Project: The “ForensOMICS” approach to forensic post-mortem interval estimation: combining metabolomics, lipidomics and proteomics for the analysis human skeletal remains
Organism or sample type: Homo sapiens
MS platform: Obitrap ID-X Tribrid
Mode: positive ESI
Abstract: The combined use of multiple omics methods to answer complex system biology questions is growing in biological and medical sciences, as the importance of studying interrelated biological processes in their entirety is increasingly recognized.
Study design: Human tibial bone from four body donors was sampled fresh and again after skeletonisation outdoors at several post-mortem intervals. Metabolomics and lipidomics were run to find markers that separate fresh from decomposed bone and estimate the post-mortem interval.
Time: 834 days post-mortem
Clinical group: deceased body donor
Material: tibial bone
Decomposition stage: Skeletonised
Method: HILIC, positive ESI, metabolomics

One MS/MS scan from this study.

{"spectrum": "F1", "collision_energy": 35, "prec_mz": 227.1748, "retention_time_s": 174, "ms2": [[55.0539, 34, "C4H7+"], [72.0804, 73, "C4H10N+"], [76.1086, 26], [84.0440, 51, "C4H6NO+"], [85.0646, 54, "C5H9O+"], [100.1115, 100, "C6H14N+"], [116.1064, 52, "C6H14NO+"], [133.0787, 30], [161.0936, 25], [227.1747, 45, "C12H23N2O2+ (precursor)"]]}
-> Likely formula C12H22N2O2 ([M+H]+, ion C12H23N2O2+). The spectrum may be mixed.
